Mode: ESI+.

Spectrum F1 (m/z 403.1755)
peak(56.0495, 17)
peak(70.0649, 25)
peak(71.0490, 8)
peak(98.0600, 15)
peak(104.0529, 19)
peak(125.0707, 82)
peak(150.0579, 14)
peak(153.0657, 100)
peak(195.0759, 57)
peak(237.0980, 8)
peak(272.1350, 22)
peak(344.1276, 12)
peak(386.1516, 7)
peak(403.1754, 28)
Tentative formulas, best first: C15H27N6O5S+ 0.64; C23H23N4O3+ 0.30. Top candidate: [M+H]+ of C15H26N6O5S. If C15H27N6O5S+: fragments: 195.0759 C9H11N2O3+, 153.0657 C7H9N2O2+, 125.0707 C6H9N2O+, 70.0649 C4H8N+. Eluted at 555 s. Collision energy 50.

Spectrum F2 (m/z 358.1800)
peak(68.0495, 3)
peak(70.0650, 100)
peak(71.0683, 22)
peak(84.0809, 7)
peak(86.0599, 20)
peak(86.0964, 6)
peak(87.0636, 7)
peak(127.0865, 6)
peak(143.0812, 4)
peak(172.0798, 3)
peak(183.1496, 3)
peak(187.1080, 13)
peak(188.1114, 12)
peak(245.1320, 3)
C15H25N4O6+; most likely C15H24N4O6 as [M+H]+. No structure assigned. What was isolated is the M+1 isotope of that ion. Eluted at 555 s. Collision energy 50.

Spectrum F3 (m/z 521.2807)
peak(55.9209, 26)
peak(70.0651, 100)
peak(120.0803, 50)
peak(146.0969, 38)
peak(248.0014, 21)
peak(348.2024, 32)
[2M+H]+ of C11H20N2O5; a weak lead is Leu-Glu, CC(C)CC(N)C(=O)NC(CCC(=O)O)C(=O)O or something close to it. Another ion of the same compound would help confirm this. Eluted at 556 s. Collision energy 50.

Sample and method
Sample origin: Escherichia coli
Instrument: Thermo Orbitrap Exploris 240
Material: culture supernatant
Treatment: untreated growth control
Time: 2 h
Strain: clinical isolate
Sample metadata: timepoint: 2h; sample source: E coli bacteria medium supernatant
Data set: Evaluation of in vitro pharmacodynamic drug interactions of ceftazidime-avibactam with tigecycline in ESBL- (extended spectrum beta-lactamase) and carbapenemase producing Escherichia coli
